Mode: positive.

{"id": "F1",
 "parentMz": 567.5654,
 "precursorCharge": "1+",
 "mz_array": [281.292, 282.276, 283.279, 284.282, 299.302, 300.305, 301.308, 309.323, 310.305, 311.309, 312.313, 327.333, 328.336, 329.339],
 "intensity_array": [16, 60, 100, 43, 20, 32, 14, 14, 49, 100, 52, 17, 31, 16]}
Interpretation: Best ion formula, uncertain: C36H73N2O2+. The selected precursor is its M+2 isotope peak. Elutes at 60.5 min.

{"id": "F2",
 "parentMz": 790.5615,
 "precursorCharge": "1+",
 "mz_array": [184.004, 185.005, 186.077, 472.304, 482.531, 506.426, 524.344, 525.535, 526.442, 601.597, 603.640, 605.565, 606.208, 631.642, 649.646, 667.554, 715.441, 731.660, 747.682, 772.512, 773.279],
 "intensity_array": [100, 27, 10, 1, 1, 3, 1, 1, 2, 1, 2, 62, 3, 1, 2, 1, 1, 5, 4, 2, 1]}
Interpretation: C42H81NO10P+; most likely C42H80NO10P as [M+H]+. No structure assigned. This scan alone may not settle the call. (p = 0.78). Elutes at 60.4 min.
Peaks:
  m/z 605.565 C36H78O4P+ loss of C6H3NO6

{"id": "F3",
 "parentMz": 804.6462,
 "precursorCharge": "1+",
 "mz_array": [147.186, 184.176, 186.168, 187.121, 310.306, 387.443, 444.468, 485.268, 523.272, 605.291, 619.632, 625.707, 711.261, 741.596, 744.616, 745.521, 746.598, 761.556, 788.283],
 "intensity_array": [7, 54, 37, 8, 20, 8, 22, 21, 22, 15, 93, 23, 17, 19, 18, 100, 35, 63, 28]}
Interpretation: Best ion formula, uncertain: C45H91NO8P+. Some main peaks are unassigned, so the spectrum may be mixed. Elutes at 57.8 min.

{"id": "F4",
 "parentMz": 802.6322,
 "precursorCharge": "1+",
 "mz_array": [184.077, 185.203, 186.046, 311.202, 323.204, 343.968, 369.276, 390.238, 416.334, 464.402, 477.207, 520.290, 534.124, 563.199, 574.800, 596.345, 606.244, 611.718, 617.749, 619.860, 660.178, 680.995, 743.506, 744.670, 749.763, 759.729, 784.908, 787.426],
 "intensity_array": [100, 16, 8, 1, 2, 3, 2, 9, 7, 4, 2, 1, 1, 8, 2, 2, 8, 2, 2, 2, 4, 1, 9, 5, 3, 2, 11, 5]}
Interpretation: Likely the lipid PC 37:1 (C45H88NO8P, [M+H]+). (p = 0.74). Elutes at 57.5 min.
Peaks:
  m/z 184.077 C12H10NO+
  m/z 390.238 C19H37NO5P+

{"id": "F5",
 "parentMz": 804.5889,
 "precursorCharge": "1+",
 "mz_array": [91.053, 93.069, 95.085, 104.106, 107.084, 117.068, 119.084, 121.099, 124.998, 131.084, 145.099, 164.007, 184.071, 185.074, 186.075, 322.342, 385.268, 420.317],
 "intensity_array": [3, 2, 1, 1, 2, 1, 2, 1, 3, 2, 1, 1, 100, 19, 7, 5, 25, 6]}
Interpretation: Composition C47H83NO7P+; not identified further. This scan alone may not settle the call. Elutes at 60.9 min.

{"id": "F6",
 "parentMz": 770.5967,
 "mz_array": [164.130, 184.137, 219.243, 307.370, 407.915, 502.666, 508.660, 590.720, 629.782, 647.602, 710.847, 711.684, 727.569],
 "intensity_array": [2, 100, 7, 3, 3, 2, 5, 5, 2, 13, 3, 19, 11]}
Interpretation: Best ion formula, uncertain: C44H83NO7P+. The selected precursor is its M+2 isotope peak. (p = 0.62). Elutes at 59.5 min.

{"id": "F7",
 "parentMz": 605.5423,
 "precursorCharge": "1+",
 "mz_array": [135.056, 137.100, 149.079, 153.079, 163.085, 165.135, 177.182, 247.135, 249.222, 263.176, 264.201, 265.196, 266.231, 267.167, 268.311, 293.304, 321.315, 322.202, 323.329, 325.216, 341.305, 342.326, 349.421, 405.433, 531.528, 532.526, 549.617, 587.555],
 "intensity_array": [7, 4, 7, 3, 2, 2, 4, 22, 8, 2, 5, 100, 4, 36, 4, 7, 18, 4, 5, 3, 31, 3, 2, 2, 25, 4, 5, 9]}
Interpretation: Best ion formula, uncertain: C39H71O4+. Elutes at 60.1 min.

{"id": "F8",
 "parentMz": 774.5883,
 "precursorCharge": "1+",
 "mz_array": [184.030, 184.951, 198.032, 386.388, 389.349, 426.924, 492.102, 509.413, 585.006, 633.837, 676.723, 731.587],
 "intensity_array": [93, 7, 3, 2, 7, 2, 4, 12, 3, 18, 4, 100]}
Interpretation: Best ion formula, uncertain: C46H80NO8+. This scan alone may not settle the call. Elutes at 57.8 min.

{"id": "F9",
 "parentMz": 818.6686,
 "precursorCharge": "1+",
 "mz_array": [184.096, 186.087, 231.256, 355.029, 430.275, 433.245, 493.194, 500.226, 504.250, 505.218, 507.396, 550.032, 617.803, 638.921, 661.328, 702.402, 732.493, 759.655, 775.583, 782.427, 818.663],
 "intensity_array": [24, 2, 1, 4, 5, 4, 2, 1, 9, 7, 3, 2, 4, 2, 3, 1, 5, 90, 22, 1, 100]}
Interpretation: Best ion formula, uncertain: C46H93NO8P+. This scan alone may not settle the call. Elutes at 60.7 min.

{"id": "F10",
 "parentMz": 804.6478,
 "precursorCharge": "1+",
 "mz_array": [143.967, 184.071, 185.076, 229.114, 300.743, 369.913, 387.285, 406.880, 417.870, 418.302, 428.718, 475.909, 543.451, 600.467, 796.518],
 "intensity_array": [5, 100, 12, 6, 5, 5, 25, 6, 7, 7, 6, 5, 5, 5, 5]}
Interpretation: Best ion formula, uncertain: C45H91NO8P+. Elutes at 58.8 min.

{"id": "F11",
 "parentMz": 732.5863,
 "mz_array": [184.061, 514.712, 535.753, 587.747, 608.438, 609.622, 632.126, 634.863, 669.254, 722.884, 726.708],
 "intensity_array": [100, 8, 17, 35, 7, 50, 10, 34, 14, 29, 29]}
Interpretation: Best ion formula, uncertain: C41H83NO7P+. This scan alone may not settle the call. Elutes at 59.7 min.

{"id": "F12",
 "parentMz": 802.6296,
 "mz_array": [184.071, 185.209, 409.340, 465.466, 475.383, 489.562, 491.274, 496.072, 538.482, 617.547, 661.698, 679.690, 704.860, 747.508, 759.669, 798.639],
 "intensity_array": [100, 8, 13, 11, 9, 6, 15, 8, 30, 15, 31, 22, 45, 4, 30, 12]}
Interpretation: Best ion formula, uncertain: C45H89NO8P+. Elutes at 59.8 min.

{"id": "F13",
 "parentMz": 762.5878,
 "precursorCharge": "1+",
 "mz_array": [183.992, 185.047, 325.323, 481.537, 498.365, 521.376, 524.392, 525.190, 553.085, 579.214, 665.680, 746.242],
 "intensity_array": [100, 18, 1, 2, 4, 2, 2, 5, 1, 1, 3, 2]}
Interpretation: Best ion formula, uncertain: C45H80NO8+. This scan alone may not settle the call. Some main peaks are unassigned, so the spectrum may be mixed. Elutes at 59.7 min.

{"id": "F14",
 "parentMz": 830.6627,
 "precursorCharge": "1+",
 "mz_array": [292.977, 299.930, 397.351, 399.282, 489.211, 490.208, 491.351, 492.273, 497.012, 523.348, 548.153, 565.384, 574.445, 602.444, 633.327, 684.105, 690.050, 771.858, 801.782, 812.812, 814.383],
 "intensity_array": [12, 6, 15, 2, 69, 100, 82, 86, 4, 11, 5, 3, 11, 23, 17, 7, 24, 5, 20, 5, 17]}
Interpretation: Best ion formula, uncertain: C47H93NO8P+. Elutes at 59.2 min.

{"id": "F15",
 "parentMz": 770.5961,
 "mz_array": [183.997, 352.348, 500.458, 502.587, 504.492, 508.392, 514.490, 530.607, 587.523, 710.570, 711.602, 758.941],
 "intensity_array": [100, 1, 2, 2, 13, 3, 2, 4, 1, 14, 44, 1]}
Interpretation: Best ion formula, uncertain: C42H84NNaO7P+. The selected precursor is its M+2 isotope peak. Elutes at 58.4 min.

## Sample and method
Source: Homo sapiens
Acquired on: LTQ Orbitrap Velos
Sample metadata: method: lipidomics LC-MS/MS, positive mode, C18 column, LTQ Orbitrap Velos; strain: Calu-3; treatment: mock infection; extract: MPLEx chloroform/methanol, organic phase (lipids); time: 24 h; material: cultured lung cells, lipid extract
Study: Human Calu-3 cell lipidome response to H1N1
